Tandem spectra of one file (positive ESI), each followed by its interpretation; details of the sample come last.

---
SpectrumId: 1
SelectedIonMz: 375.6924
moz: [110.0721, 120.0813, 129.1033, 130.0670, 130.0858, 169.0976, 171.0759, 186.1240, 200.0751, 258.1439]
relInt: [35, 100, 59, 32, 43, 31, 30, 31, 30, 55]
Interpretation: Fragments with one fitting formula: 120.0813 C8H10N+. Commonly read as 120.0813 (phenylalanine immonium), though other structures fit. Formula: undetermined. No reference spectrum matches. Observed at 1.7 min.

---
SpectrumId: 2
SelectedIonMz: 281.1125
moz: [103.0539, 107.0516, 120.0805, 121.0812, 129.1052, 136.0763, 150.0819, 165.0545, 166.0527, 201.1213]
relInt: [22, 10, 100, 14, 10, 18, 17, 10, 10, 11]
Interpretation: Ion C13H17N2O5+, likely [M+H]+ of C13H16N2O5; structure open. Class: Carboxylic acids and derivatives. Estimated probability 0.76. Observed at 0.7 min.
Peak assignments: 103.0539 C8H7+; 120.0805 C8H10N+; 136.0763 C8H10NO+; 165.0545 C9H9O3+
Candidates for C13H16N2O5 [M+H]+, with the chance of each: H-phe-asp-oh, NC(Cc1ccccc1)C(=O)NC(CC(=O)O)C(=O)O 0.44; Asp-Phe, NC(CC(=O)O)C(=O)NC(Cc1ccccc1)C(=O)O 0.10; not listed 0.46

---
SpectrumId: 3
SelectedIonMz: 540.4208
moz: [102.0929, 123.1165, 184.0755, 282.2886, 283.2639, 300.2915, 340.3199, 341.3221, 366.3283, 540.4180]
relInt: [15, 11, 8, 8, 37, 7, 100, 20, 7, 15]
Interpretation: Tentative composition C31H58NO6+. This scan alone may not settle the call. Estimated probability 0.76. Observed at 5.2 min.
Peak assignments: 102.0929 C5H12NO+; 123.1165 C9H15+; 184.0755 C12H10NO+; 283.2639 C18H35O2+; 300.2915 C18H38NO2+; 340.3199 C21H42NO2+

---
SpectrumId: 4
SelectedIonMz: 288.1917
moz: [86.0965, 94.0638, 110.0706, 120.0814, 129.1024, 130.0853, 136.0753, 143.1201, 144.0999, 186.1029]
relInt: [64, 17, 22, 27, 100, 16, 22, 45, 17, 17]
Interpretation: Fragments with one fitting formula: 120.0814 C8H10N+, 86.0965 C5H12N+. Commonly read as 120.0814 (phenylalanine immonium), 86.0965 (leucine or isoleucine immonium), though other structures fit. Formula: undetermined. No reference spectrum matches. Observed at 1.8 min.

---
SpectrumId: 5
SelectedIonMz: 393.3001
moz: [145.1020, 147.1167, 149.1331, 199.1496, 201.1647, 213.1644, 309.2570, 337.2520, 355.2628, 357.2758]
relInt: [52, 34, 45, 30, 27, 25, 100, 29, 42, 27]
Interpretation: Tentatively Deoxycholic acid, CC(CCC(=O)O)C1CCC2C3CCC4CC(O)CCC4(C)C3CC(O)C12C or a related isomer (C24H40O4, [M+H]+). Class: Steroids and steroid derivatives. Estimated probability 0.57. Observed at 2.9 min.
Peak assignments: 145.1020 C11H13+; 147.1167 C11H15+; 149.1331 C11H17+; 199.1496 C15H19+; 201.1647 C15H21+; 213.1644 C16H21+; 309.2570 C23H33+ (loss of CH8O4)
Candidates for C24H40O4 [M+H]+, with the chance of each: Deoxycholic acid, CC(CCC(=O)O)C1CCC2C3CCC4CC(O)CCC4(C)C3CC(O)C12C 0.16; Isodeoxycholic acid, CC(CCC(=O)O)C1CCC2C3C(O)CC4CCCCC4(C)C3CC(O)C12C 0.04; not listed 0.80

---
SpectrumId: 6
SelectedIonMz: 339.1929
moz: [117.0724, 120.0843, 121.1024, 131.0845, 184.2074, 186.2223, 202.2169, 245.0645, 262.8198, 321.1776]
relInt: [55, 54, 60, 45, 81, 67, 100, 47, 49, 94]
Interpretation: Composition C20H28NaO3+; not identified further. This ion alone may not settle the call. Much of the strong signal is not assigned to this ion. Observed at 3.4 min.

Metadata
Species: Mus musculus
Mass spectrometer: impact
Run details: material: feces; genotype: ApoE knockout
Study: ApoE-Knockout Mice Hypoxia Antibiotics
Keywords: Fecal, Mouse, Hypoxia
